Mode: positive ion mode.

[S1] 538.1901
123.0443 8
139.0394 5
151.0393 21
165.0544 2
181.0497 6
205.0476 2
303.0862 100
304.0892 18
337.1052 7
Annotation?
Ranked ion formulas (unconfirmed): C23H33NNaO12+ (87% of fragment height). Retention 1.4 min.

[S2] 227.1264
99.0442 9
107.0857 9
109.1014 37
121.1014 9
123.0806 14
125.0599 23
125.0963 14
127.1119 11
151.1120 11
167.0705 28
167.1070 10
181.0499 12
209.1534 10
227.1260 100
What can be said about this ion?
Ranked ion formulas (unconfirmed): C12H19O4+ (82% of fragment height). Under C12H19O4+: peaks explained: 167.1070 C10H15O2+, 167.0705 C9H11O3+, 151.1120 C10H15O+, 127.1119 C8H15O+, 125.0963 C8H13O+, 125.0599 C7H9O2+, 121.1014 C9H13+, 109.1014 C8H13+, 107.0857 C8H11+, 99.0442 C5H7O2+. Retention 1.5 min.

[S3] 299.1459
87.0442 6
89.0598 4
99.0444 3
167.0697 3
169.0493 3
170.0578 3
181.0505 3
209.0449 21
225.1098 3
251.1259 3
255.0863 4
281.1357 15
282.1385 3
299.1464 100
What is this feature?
Best ion formula, uncertain: C13H24NaO6+. This scan alone may not settle the call. Retention 1.6 min.

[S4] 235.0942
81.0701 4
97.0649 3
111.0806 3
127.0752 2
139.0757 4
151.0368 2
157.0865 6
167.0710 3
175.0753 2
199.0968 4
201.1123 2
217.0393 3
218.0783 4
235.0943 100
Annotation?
Likely formula C11H16O4 ([M+Na]+, ion C11H16NaO4+). Confidence 0.79. Retention 1.5 min.
Fragment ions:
  81.0701 C6H9+ (C5H7NaO4 lost)
  97.0649 C6H9O+ (C5H7NaO3 lost)
  111.0806 C7H11O+ (C4H5NaO3 lost)
  127.0752 C7H11O2+ (C4H5NaO2 lost)
  139.0757 C8H11O2+ (C3H5NaO2 lost)
  151.0368 C6H8NaO3+ (C5H8O lost)
  157.0865 C8H13O3+ (C3H3NaO lost)
  167.0710 C9H11O3+ (C2H5NaO lost)
  175.0753 C11H11O2+ (H5NaO2 lost)
  199.0968 C10H15O4+ (CHNa lost)
  235.0943 precursor

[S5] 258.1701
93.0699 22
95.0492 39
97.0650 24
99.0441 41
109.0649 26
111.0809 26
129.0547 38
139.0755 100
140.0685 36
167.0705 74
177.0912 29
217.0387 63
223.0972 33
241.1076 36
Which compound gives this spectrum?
Likely formula C13H20O4 ([M+NH4]+, ion C13H24NO4+). Confidence 0.85. Retention 1.5 min.
Fragment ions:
  93.0699 C7H9+ (C6H15NO4 lost)
  95.0492 C6H7O+ (C7H17NO3 lost)
  97.0650 C6H9O+ (C7H15NO3 lost)
  99.0441 C5H7O2+ (C8H17NO2 lost)
  109.0649 C7H9O+ (C6H15NO3 lost)
  111.0809 C7H11O+ (C6H13NO3 lost)
  129.0547 C6H9O3+ (C7H15NO lost)
  139.0755 C8H11O2+ (C5H13NO2 lost)
  177.0912 C11H13O2+ (C2H11NO2 lost)

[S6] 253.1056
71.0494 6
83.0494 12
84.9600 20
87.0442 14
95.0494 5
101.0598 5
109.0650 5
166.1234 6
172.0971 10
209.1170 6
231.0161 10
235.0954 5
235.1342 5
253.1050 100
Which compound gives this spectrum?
Likely formula C11H18O5 ([M+Na]+, ion C11H18NaO5+). This scan alone may not settle the call. Confidence 0.84. Retention 1.5 min.
Fragment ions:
  71.0494 C4H7O+ (C7H11NaO4 lost)
  83.0494 C5H7O+ (C6H11NaO4 lost)
  87.0442 C4H7O2+ (C7H11NaO3 lost)
  95.0494 C6H7O+ (C5H11NaO4 lost)
  101.0598 C5H9O2+ (C6H9NaO3 lost)
  109.0650 C7H9O+ (C4H9NaO4 lost)
  235.0954 C11H16NaO4+ (H2O lost)
  253.1050 precursor

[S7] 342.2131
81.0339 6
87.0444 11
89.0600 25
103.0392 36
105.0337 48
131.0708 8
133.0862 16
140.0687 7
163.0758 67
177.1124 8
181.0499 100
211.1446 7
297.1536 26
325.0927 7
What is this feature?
Likely formula C14H28O8 ([M+NH4]+, ion C14H32NO8+). Confidence 0.86. Retention 1.5 min.
Fragment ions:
  81.0339 C5H5O+
  87.0444 C4H7O2+
  89.0600 C4H9O2+
  103.0392 C4H7O3+
  105.0337 C7H5O+
  131.0708 C6H11O3+
  133.0862 C6H13O3+
  163.0758 C10H11O2+ (C4H21NO6 lost)
  177.1124 C8H17O4+ (C6H15NO4 lost)
  181.0499 C9H9O4+ (C5H23NO4 lost)
  297.1536 C12H25O8+ (C2H7N lost)
Structure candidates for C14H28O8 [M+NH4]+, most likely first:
  CCOC(=O)COCCOCCOCCOCCOCCO, p=0.12
  something else, p=0.88

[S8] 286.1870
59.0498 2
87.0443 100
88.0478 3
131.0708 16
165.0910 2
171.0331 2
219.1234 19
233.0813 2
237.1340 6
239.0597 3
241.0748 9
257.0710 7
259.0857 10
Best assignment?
Best ion formula, uncertain: C11H28NO7+. This scan alone may not settle the call. Confidence 0.66. Retention 1.3 min.
Fragment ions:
  87.0443 C4H7O2+ (C7H21NO5 lost)
  131.0708 C6H11O3+ (C5H17NO4 lost)
  219.1234 C10H19O5+ (CH9NO2 lost)
  237.1340 C10H21O6+ (CH7NO lost)
Structure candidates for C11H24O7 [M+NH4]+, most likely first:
  COC(O)COCCOCCOCCOCCO, p=0.10
  something else, p=0.90

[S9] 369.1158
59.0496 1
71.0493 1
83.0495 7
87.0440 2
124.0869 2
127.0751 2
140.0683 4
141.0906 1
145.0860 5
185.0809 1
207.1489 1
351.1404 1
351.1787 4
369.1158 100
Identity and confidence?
Likely formula C15H22O9 ([M+Na]+, ion C15H22NaO9+). Confidence 0.81. Retention 1.6 min.
Fragment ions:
  59.0496 C3H7O+
  71.0493 C4H7O+
  83.0495 C5H7O+
  87.0440 C4H7O2+
  127.0751 C7H11O2+
  141.0906 C8H13O2+
  145.0860 C7H13O3+
  185.0809 C9H13O4+ (C6H9NaO5 lost)
  369.1158 precursor

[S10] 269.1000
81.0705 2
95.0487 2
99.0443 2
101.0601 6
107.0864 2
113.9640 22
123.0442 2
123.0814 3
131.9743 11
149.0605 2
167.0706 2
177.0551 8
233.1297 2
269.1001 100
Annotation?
Composition C11H18NaO6+; not identified further. Another ion of the same compound would help confirm this. Retention 1.4 min.

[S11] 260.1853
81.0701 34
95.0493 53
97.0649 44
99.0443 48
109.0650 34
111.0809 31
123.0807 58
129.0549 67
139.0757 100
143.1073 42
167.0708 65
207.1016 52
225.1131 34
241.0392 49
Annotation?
Likely formula C13H22O4 ([M+NH4]+, ion C13H26NO4+). This scan alone may not settle the call. Confidence 0.74. Retention 1.5 min.
Fragment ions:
  81.0701 C6H9+ (C7H17NO4 lost)
  95.0493 C6H7O+ (C7H19NO3 lost)
  97.0649 C6H9O+ (C7H17NO3 lost)
  99.0443 C5H7O2+ (C8H19NO2 lost)
  109.0650 C7H9O+ (C6H17NO3 lost)
  111.0809 C7H11O+ (C6H15NO3 lost)
  129.0549 C6H9O3+ (C7H17NO lost)
  139.0757 C8H11O2+ (C5H15NO2 lost)
  143.1073 C8H15O2+ (C5H11NO2 lost)

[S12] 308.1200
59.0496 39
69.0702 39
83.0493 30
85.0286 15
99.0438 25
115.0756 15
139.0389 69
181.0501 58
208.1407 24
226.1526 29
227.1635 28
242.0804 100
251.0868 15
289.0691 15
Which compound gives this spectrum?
Small ions: 85.0286 C4H5O2+, 69.0702 C5H9+, 59.0496 C3H7O+. Retention 1.4 min.

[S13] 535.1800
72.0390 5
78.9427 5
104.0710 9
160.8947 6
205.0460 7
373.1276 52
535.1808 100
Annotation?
Composition C24H32NaO12+; not identified further. This scan alone may not settle the call. Confidence 0.91. Retention 1.4 min.
Fragment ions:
  205.0460 C9H10NaO4+
  373.1276 C18H22NaO7+ (C6H10O5 lost)
  535.1808 precursor

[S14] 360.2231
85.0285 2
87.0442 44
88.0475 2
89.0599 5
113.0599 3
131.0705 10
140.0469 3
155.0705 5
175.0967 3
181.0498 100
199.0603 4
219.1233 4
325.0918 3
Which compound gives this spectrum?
Best ion formula, uncertain: C14H34NO9+. Confidence 0.58. Retention 1.6 min.
Fragment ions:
  87.0442 C4H7O2+
  89.0599 C4H9O2+
  131.0705 C6H11O3+
  155.0705 C8H11O3+
  181.0498 C9H9O4+ (C5H25NO5 lost)

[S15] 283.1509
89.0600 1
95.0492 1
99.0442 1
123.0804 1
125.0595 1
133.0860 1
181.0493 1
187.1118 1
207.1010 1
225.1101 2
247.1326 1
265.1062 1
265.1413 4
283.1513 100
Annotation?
Likely formula C13H24O5 ([M+Na]+, ion C13H24NaO5+). Confidence 0.88. Retention 1.6 min.
Fragment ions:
  89.0600 C4H9O2+ (C9H15NaO3 lost)
  95.0492 C6H7O+ (C7H17NaO4 lost)
  99.0442 C5H7O2+ (C8H17NaO3 lost)
  125.0595 C7H9O2+ (C6H15NaO3 lost)
  133.0860 C6H13O3+ (C7H11NaO2 lost)
  187.1118 C13H15O+ (H9NaO4 lost)
  225.1101 C10H18NaO4+ (C3H6O lost)
  265.1413 C13H22NaO4+ (H2O lost)
  283.1513 precursor

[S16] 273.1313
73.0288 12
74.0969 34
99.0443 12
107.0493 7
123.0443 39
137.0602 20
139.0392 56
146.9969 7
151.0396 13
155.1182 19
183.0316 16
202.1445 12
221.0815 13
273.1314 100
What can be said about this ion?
Best ion formula, uncertain: C11H22NaO6+. This spectrum alone may not be enough to confirm it. Confidence 0.72. Retention 1.3 min.
Fragment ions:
  73.0288 C3H5O2+
  99.0443 C5H7O2+ (C6H15NaO4 lost)
  107.0493 C7H7O+ (C4H15NaO5 lost)
  123.0443 C7H7O2+ (C4H15NaO4 lost)
  137.0602 C8H9O2+ (C3H13NaO4 lost)
  139.0392 C7H7O3+ (C4H15NaO3 lost)
  273.1314 precursor

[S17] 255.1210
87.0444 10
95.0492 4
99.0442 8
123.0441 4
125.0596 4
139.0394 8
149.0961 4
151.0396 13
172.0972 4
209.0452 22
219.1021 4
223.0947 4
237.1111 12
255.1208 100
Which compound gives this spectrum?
Mass differences fit H2O to 237.1111, CH4O to 223.0947. Small ions: 87.0444 C4H7O2+. Retention 1.4 min.

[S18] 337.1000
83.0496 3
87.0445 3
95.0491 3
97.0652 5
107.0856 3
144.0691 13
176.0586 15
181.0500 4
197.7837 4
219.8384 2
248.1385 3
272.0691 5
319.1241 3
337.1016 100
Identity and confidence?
Small ions: 107.0856 C8H11+, 87.0445 C4H7O2+. Retention 1.4 min.

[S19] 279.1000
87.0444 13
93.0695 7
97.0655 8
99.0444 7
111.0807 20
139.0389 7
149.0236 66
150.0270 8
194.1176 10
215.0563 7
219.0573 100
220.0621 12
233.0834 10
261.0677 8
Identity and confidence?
Small ions: 97.0655 C6H9O+, 93.0695 C7H9+, 87.0444 C4H7O2+. Retention 1.3 min.

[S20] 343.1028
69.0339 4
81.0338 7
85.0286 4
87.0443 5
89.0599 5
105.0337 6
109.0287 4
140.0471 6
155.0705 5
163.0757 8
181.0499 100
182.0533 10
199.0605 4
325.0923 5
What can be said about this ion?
[M+H-H2O]+ of C15H20O10; a weak lead is COc1cc(C(=O)OCC2OC(O)C(O)C(O)C2O)cc(OC)c1O or something close to it. Class: Tannins. Confidence 0.55. Retention 1.5 min.
Fragment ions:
  81.0338 C5H5O+
  85.0286 C4H5O2+
  87.0443 C4H7O2+
  89.0599 C4H9O2+
  105.0337 C7H5O+
  109.0287 C6H5O2+
  155.0705 C8H11O3+ (C7H8O6 lost)
  163.0757 C10H11O2+ (C5H8O7 lost)
  181.0499 C9H9O4+ (C6H10O5 lost)
  325.0923 C15H17O8+ (H2O lost)
Structure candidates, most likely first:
  COc1cc(C(=O)OCC2OC(O)C(O)C(O)C2O)cc(OC)c1O as [M+H-H2O]+, p=0.55
  Benzoic acid + 1O, 2MeO, O-Hex, COc1cc(C(=O)OC2OC(CO)C(O)C(O)C2O)cc(OC)c1O as [M+H-H2O]+, p=0.09
  COc1cc2cc(OC)c1OC1OC(COC2=O)C(O)C(O)C1O as [M+H]+, p=0.03
  something else, p=0.33

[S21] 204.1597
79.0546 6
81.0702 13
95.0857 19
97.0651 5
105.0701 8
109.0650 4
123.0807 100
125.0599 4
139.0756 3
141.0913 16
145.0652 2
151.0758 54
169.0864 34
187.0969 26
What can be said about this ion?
Likely formula C10H18O3 ([M+NH4]+, ion C10H22NO3+). Confidence 0.78. Retention 1.3 min.
Fragment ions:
  79.0546 C6H7+ (C4H15NO3 lost)
  81.0702 C6H9+ (C4H13NO3 lost)
  95.0857 C7H11+ (C3H11NO3 lost)
  97.0651 C6H9O+ (C4H13NO2 lost)
  105.0701 C8H9+ (C2H13NO3 lost)
  141.0913 C8H13O2+ (C2H9NO lost)

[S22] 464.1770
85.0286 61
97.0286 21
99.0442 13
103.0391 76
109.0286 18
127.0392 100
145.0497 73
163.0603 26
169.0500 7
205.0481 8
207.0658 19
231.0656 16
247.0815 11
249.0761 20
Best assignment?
[M+NH4]+ of C19H26O12; a weak lead is COc1cc(OC2OC(COC(=O)CC(C)(O)CC(=O)O)C(O)C(O)C2O)ccc1O or something close to it. Confidence 0.51. Retention 1.6 min.
Fragment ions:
  85.0286 C4H5O2+
  97.0286 C5H5O2+
  99.0442 C5H7O2+
  103.0391 C4H7O3+
  109.0286 C6H5O2+
  127.0392 C6H7O3+
  145.0497 C6H9O4+
  163.0603 C6H11O5+
  169.0500 C8H9O4+
  207.0658 C11H11O4+
  231.0656 C13H11O4+
  247.0815 C10H15O7+
  249.0761 C13H13O5+
Structure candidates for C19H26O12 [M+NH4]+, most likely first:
  COc1cc(OC2OC(COC(=O)CC(C)(O)CC(=O)O)C(O)C(O)C2O)ccc1O, p=0.28
  something else, p=0.72

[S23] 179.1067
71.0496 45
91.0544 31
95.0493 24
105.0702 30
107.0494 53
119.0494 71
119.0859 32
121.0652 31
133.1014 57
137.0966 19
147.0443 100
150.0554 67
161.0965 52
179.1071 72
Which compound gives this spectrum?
Composition C11H15O2+; not identified further. Confidence 0.99. Retention 1.5 min.
Fragment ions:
  71.0496 C4H7O+ (C7H8O lost)
  91.0544 C7H7+ (C4H8O2 lost)
  95.0493 C6H7O+ (C5H8O lost)
  105.0702 C8H9+ (C3H6O2 lost)
  107.0494 C7H7O+ (C4H8O lost)
  119.0494 C8H7O+ (C3H8O lost)
  119.0859 C9H11+ (C2H4O2 lost)
  121.0652 C8H9O+ (C3H6O lost)
  133.1014 C10H13+ (CH2O2 lost)
  137.0966 C9H13O+ (C2H2O lost)
  161.0965 C11H13O+ (H2O lost)
  179.1071 precursor

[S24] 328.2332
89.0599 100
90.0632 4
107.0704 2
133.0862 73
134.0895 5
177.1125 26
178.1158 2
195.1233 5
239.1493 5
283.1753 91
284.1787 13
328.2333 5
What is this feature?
Tentatively CCOCCOCCOCCOCCOCCOCCO (C14H30O7, [M+NH4]+). Class: Organooxygen compounds. Confidence 0.63. Retention 1.5 min.
Fragment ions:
  89.0599 C4H9O2+
  133.0862 C6H13O3+ (C8H21NO4 lost)
  177.1125 C8H17O4+ (C6H17NO3 lost)
  195.1233 C8H19O5+ (C6H15NO2 lost)
  239.1493 C10H23O6+ (C4H11NO lost)
  283.1753 C12H27O7+ (C2H7N lost)
  328.2333 precursor
Structure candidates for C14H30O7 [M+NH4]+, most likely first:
  CCOCCOCCOCCOCCOCCOCCO, p=0.63
  something else, p=0.37

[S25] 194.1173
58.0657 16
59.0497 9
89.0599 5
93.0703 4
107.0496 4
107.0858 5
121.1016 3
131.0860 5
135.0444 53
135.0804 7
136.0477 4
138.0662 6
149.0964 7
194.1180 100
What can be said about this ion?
Likely formula C11H15NO2 ([M+H]+, ion C11H16NO2+). Confidence 0.84. Retention 1.5 min.
Fragment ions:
  58.0657 C3H8N+ (C8H8O2 lost)
  59.0497 C3H7O+ (C8H9NO lost)
  93.0703 C7H9+ (C4H7NO2 lost)
  107.0496 C7H7O+ (C4H9NO lost)
  107.0858 C8H11+ (C3H5NO2 lost)
  121.1016 C9H13+ (C2H3NO2 lost)
  131.0860 C10H11+ (CH5NO2 lost)
  135.0444 C8H7O2+ (C3H9N lost)
  135.0804 C9H11O+ (C2H5NO lost)
  149.0964 C10H13O+ (CH3NO lost)
  194.1180 precursor

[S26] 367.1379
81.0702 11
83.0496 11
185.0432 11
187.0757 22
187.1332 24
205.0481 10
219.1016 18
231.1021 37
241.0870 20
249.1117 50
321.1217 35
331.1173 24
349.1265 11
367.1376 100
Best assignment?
Likely formula C18H22O8 ([M+H]+, ion C18H23O8+). This scan alone may not settle the call. Confidence 0.72. Retention 1.5 min.
Fragment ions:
  81.0702 C6H9+
  83.0496 C5H7O+
  187.0757 C12H11O2+ (C6H12O6 lost)
  187.1332 C10H19O3+ (C8H4O5 lost)
  219.1016 C13H15O3+ (C5H8O5 lost)
  231.1021 C14H15O3+ (C4H8O5 lost)
  241.0870 C15H13O3+ (C3H10O5 lost)
  249.1117 C14H17O4+ (C4H6O4 lost)
  331.1173 C18H19O6+ (2 H2O lost)
  349.1265 C18H21O7+ (H2O lost)
  367.1376 precursor

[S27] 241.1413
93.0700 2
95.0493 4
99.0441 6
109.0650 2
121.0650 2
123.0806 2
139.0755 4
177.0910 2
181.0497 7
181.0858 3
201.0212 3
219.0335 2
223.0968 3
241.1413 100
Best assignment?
No annotation. Retention 1.6 min.

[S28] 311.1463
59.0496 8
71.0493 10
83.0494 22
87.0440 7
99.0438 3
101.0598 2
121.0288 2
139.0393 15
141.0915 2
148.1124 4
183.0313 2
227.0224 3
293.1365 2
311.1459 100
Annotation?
Best ion formula, uncertain: C14H24NaO6+. This scan alone may not settle the call. Confidence 0.74. Retention 1.4 min.
Fragment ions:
  59.0496 C3H7O+
  71.0493 C4H7O+
  83.0494 C5H7O+
  87.0440 C4H7O2+
  99.0438 C5H7O2+
  101.0598 C5H9O2+
  121.0288 C7H5O2+ (C7H19NaO4 lost)
  139.0393 C7H7O3+ (C7H17NaO3 lost)
  141.0915 C8H13O2+ (C6H11NaO4 lost)
  293.1365 C14H22NaO5+ (H2O lost)
  311.1459 precursor

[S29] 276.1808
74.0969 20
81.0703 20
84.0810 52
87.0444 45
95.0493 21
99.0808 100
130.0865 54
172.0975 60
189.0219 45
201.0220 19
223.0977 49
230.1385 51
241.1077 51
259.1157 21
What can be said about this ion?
Best ion formula, uncertain: C13H26NO5+. Another ion of the same compound would help confirm this. Confidence 0.63. Retention 1.3 min.
Fragment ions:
  74.0969 C4H12N+
  81.0703 C6H9+ (C7H17NO5 lost)
  84.0810 C5H10N+ (C8H16O5 lost)
  87.0444 C4H7O2+ (C9H19NO3 lost)
  95.0493 C6H7O+ (C7H19NO4 lost)
  99.0808 C6H11O+ (C7H15NO4 lost)
  130.0865 C6H12NO2+ (C7H14O3 lost)
  172.0975 C8H14NO3+ (C5H12O2 lost)
  230.1385 C11H20NO4+ (C2H6O lost)

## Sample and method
Species: Homo sapiens
MS platform: Q Exactive
Method: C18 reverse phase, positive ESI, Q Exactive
Extract: ethanol-water (9:1)
Material: arm skin swab
Time: day 4
